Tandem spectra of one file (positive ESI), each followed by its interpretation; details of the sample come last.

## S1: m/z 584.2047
130.049 = 69 C5H8NO3+ / 147.058 = 325 C5H11N2OS+ / 149.074 = 136 C5H13N2OS+ / 177.032 = 155 / 181.042 = 74 C8H9N2OS+ / 199.072 = 57 C8H11N2O4+ / 209.004 = 72 / 231.042 = 390 / 254.063 = 83 / 308.070 = 84 / 325.100 = 999 / 326.100 = 120 / 327.095 = 79 / 379.110 = 96 / 436.134 = 71 C20H26N3O4S2+ / 437.149 = 125 / 454.140 = 202 / 566.197 = 150
Result: Tentative composition C21H38N5O10S2+. Retention 1.7 min.

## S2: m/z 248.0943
79.055 = 363 C6H7+ / 83.049 = 75 C5H7O+ / 107.049 = 999 C7H7O+ / 108.053 = 94 / 109.027 = 52 / 109.057 = 54 / 111.044 = 170 C6H7O2+ / 125.058 = 100 / 135.044 = 225 C8H7O2+ / 136.061 = 112 / 143.014 = 63 / 153.053 = 177 / 231.068 = 64 C10H15O4S+ (NH3 lost)
Result: Tentative composition C10H18NO4S+. Retention 0.7 min.

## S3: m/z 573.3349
185.091 = 131 C8H13N2O3+ / 186.124 = 36 C8H16N3O2+ / 202.117 = 27 C8H16N3O3+ / 211.119 = 358 C9H15N4O2+ / 212.119 = 33 / 233.149 = 33 C10H21N2O4+ / 245.135 = 26 C8H17N6O3+ / 313.200 = 41 / 324.169 = 71 C16H24N2O5+• / 341.192 = 100 / 342.196 = 31 / 372.226 = 64 C21H30N3O3+ / 573.334 = 999 precursor
Result: Ion C24H45N8O8+, likely [M+H]+ of C24H44N8O8; structure open. Retention 2.9 min.

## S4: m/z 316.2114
81.070 = 93 C6H9+ / 84.081 = 63 C5H10N+ / 102.091 = 999 C5H12NO+ / 103.092 = 36 / 105.067 = 36 / 115.039 = 144 C5H7O3+ / 123.116 = 518 C9H15+ / 128.106 = 110 C7H14NO+ / 133.064 = 57 C9H9O+ / 136.059 = 82 C4H10NO4+ / 171.113 = 36 / 184.171 = 38 / 243.086 = 48 / 272.855 = 41 / 316.212 = 215 precursor
Result: Ion C16H30NO5+, likely [M+H]+ of C16H29NO5; structure open. Likely class: Fatty Acyls. Retention 2.4 min.
Ranked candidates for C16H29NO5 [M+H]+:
- 0.11 COC(=O)CCC(=O)OCCN1C(C)(C)CC(O)CC1(C)C
- 0.03 CC1(C)CC(OC(=O)CCCC(=O)O)CC(C)(C)N1CCO (in silico)
- 0.03 COC(=O)CCC(=O)OC1CC(C)(C)N(CCO)C(C)(C)C1 (in silico)
- 0.83 other

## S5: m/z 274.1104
79.056 = 28 / 81.071 = 41 C6H9+ / 91.055 = 317 C7H7+ / 93.069 = 47 C7H9+ / 95.050 = 33 / 95.085 = 62 C7H11+ / 105.070 = 999 C8H9+ / 106.073 = 72 / 109.065 = 226 C7H9O+ / 117.072 = 28 / 119.049 = 91 C8H7O+ / 133.065 = 525 C9H9O+ / 134.066 = 38 / 135.079 = 71 C9H11O+ / 137.060 = 202 C8H9O2+ / 151.075 = 365 C9H11O2+ / 161.058 = 90 C10H9O2+ / 179.070 = 107 C10H11O3+ (C2H9NOS lost)
Result: Tentative composition C12H20NO4S+. This scan alone may not settle the call. Retention 2.6 min.

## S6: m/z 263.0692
68.052 = 50 / 84.045 = 199 C4H6NO+ / 86.990 = 37 / 88.022 = 126 C3H6NS+ / 96.044 = 76 C5H6NO+ / 114.055 = 965 C5H8NO2+ / 115.058 = 51 / 122.027 = 86 C3H8NO2S+ / 130.050 = 79 C5H8NO3+ / 134.027 = 185 C4H8NO2S+ / 137.046 = 172 C7H7NO2+• / 138.053 = 46 / 142.050 = 388 C6H8NO3+ / 215.138 = 999 / 216.126 = 87 / 216.140 = 103 / 244.120 = 37 / 261.144 = 570
Result: Ion C9H15N2O5S+, likely [M+H]+ of C9H14N2O5S; structure open. Likely class: Carboxylic acids and derivatives. Retention 0.3 min.

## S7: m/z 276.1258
79.055 = 64 C6H7+ / 91.054 = 82 C7H7+ / 93.070 = 240 C7H9+ / 94.073 = 21 / 105.069 = 20 / 107.049 = 168 C7H7O+ / 107.085 = 111 C8H11+ / 117.070 = 179 C9H9+ / 121.064 = 290 C8H9O+ / 122.068 = 25 / 135.080 = 999 C9H11O+ / 136.084 = 85 / 137.058 = 27 / 145.064 = 91 C10H9O+ / 153.090 = 64 C9H13O2+ / 163.074 = 448 C10H11O2+ / 164.078 = 36 / 181.085 = 166 C10H13O3+ (C2H9NOS lost)
Result: Tentative composition C12H22NO4S+. Retention 2.8 min.

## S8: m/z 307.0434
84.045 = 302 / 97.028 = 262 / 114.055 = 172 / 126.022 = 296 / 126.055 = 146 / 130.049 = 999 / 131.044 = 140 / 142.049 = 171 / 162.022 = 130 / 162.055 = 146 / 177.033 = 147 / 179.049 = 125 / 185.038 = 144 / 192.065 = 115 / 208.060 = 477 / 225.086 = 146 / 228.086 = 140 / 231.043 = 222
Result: Low-mass fragments fit 142.049 C6H8NO3+, 130.049 C5H8NO3+, 126.055 C6H8NO2+, 114.055 C5H8NO2+, 97.028 C5H5O2+, 84.045 C4H6NO+. Formula: undetermined. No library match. Retention 0.3 min.

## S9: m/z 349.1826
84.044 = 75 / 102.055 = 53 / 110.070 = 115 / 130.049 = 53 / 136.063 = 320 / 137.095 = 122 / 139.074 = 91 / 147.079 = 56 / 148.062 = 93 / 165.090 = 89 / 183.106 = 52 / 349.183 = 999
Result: Low-mass fragments fit 130.049 C5H8NO3+, 110.070 C5H8N3+, 102.055 C4H8NO2+, 84.044 C4H6NO+. Formula candidates: C12H25N6O6+, score 0.26. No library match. Retention 2.6 min.

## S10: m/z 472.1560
120.044 = 48 C7H6NO+ / 136.063 = 64 / 178.073 = 999 C7H8N5O+ / 179.071 = 109 / 297.109 = 53 C14H13N6O2+ / 345.131 = 135 / 466.796 = 58
Result: [M+H]+ of C20H21N7O7; best candidate, uncertain: 10-Formyldihydrofolate, Nc1nc2c(c(=O)[nH]1)N=C(CN(C=O)c1ccc(C(=O)NC(CCC(=O)O)C(=O)O)cc1)CN2. Likely class: Carboxylic acids and derivatives. Retention 1.1 min.
Ranked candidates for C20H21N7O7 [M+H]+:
- 0.57 10-Formyldihydrofolate, Nc1nc2c(c(=O)[nH]1)N=C(CN(C=O)c1ccc(C(=O)NC(CCC(=O)O)C(=O)O)cc1)CN2
- 0.05 Nc1nc2c(c(=O)[nH]1)N=C(CNc1ccc(C(=O)NC(CCC(=O)OC=O)C(=O)O)cc1)CN2
- 0.38 other

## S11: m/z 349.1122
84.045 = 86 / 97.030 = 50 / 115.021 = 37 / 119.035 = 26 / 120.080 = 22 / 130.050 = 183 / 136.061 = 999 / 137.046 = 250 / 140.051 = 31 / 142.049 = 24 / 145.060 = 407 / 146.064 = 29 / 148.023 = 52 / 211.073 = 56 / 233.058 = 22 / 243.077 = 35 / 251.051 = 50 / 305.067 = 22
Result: Low-mass fragments fit 145.060 C5H9N2O3+, 130.050 C5H8NO3+. Formula: undetermined. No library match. Retention 0.5 min.

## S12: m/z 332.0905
84.046 = 578 / 85.029 = 296 / 88.022 = 411 C3H6NS+ / 109.064 = 199 C7H9O+ / 113.060 = 179 C6H9O2+ / 114.055 = 999 C5H8NO2+ / 130.050 = 500 C5H8NO3+ / 131.046 = 239 C4H7N2O3+ / 137.059 = 462 C8H9O2+ / 142.049 = 456 C6H8NO3+ / 142.087 = 355 C7H12NO2+ / 177.033 = 273 C5H9N2O3S+ / 184.096 = 356 C9H14NO3+ / 191.048 = 185 C6H11N2O3S+ / 203.048 = 184 C7H11N2O3S+ / 261.127 = 619 / 291.084 = 261 / 292.089 = 379
Result: Ion C12H18N3O6S+, likely [M+H]+ of C12H17N3O6S; structure open. This scan alone may not settle the call. Retention 0.7 min.

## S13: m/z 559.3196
211.117 = 204 / 219.137 = 44 C14H19O2+ / 282.156 = 39 C12H20N5O3+ / 313.199 = 83 / 324.166 = 43 / 325.167 = 36 / 341.192 = 140 / 358.203 = 51 C10H28N7O7+ / 359.209 = 42 / 426.285 = 49 / 454.276 = 38 C20H36N7O5+ / 472.288 = 101 C20H38N7O6+ (C3H5NO2 lost) / 541.306 = 44 C23H41N8O7+ (H2O lost) / 559.321 = 999 precursor
Result: Ion C23H43N8O8+, likely [M+H]+ of C23H42N8O8; structure open. Retention 2.3 min.

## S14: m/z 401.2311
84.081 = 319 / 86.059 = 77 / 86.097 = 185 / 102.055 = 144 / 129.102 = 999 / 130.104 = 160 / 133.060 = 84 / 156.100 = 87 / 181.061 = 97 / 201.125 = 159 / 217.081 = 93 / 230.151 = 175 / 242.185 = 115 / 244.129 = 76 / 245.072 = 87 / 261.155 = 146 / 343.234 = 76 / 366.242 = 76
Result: Low-mass fragments fit 129.102 C6H13N2O+, 102.055 C4H8NO2+, 86.097 C5H12N+, 86.059 C4H8NO+, 84.081 C5H10N+. Formula: undetermined. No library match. Retention 2.7 min.

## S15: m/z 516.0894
97.029 = 51 / 136.060 = 999 / 137.062 = 75 / 312.056 = 60 / 411.011 = 84 / 415.061 = 64 / 429.023 = 142 / 447.039 = 114 / 502.075 = 60 C13H22N5O12P2+ (CH2 lost)
Result: [M+H]+ of C14H23N5O12P2; best candidate, uncertain: CC(O)C(O)COP(=O)(O)OP(=O)(O)OCC1OC(n2cnc3c(N)ncnc32)C(O)C1O. Retention 0.7 min.
Ranked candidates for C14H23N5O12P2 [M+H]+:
- 0.50 CC(O)C(O)COP(=O)(O)OP(=O)(O)OCC1OC(n2cnc3c(N)ncnc32)C(O)C1O
- 0.50 other

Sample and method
Source: Mus musculus
Mass spectrometer: impact
Study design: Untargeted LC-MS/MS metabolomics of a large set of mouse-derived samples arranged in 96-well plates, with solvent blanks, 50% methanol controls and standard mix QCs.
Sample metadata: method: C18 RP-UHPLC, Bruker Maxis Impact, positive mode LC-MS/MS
